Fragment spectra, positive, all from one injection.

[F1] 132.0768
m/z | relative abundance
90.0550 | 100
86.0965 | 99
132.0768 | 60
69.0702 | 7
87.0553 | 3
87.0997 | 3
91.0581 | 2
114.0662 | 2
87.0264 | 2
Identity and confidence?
Likely Creatine, CN(CC(=O)O)C(=N)N (C4H9N3O2, [M+H]+). Class: Carboxylic acids and derivatives. tR 0.3 min.
Chance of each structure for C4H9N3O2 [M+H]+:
- Creatine, CN(CC(=O)O)C(=N)N 87%
- other 13%
Fragment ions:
- 90.0550 C3H8NO2+
- 132.0768 C4H10N3O2+ precursor

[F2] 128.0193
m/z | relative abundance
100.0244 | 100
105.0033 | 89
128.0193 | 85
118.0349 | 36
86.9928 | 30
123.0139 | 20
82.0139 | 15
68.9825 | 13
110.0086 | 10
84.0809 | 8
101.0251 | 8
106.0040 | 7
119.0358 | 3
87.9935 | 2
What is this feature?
Likely magnesium adduct ion: MgC3H6NO3+. tR 0.3 min.

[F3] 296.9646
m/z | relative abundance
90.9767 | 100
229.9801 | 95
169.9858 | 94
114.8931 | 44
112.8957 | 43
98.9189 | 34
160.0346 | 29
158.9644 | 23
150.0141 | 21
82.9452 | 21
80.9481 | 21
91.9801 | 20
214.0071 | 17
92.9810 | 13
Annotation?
Likely inorganic or metal-containing ion. tR 0.2 min.

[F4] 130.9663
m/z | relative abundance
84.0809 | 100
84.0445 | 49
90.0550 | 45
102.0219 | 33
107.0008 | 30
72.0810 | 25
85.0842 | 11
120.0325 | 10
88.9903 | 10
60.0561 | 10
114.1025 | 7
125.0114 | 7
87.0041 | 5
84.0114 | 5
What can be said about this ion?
Likely iron adduct ion: FeC2H5NO2+. A better scan would help confirm this. tR 0.2 min.

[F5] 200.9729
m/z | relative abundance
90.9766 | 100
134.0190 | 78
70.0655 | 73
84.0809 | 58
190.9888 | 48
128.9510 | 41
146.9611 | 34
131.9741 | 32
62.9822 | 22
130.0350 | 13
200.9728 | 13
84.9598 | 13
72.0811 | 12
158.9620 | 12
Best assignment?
Likely iron adduct ion: FeC5H7NO4+. A better scan would help confirm this. tR 0.2 min.

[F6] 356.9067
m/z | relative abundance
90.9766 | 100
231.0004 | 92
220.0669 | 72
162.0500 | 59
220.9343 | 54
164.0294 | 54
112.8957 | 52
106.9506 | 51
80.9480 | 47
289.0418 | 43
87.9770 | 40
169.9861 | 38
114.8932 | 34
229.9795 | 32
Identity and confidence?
Likely inorganic or metal-containing ion. A better scan would help confirm this. tR 0.3 min.

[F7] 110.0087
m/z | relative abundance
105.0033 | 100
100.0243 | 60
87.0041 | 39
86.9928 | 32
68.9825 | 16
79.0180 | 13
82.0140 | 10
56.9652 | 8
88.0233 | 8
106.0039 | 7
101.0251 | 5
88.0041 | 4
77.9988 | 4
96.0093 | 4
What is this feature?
Likely magnesium adduct ion: MgC3H4NO2+. tR 0.3 min.

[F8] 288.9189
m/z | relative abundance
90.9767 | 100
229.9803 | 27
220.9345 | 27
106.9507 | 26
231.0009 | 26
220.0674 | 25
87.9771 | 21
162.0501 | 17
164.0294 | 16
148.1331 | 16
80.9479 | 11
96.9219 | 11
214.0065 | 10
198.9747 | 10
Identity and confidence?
Likely inorganic or metal-containing ion. A better scan would help confirm this. tR 0.3 min.

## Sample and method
Organism or sample type: Mus musculus
Instrument: Q Exactive
Preparation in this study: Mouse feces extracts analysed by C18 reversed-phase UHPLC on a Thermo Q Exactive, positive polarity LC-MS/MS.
Material: feces
Medium: high-fat diet
Genotype: Fpr1 knockout
Title: SEED - Fpr1
Repository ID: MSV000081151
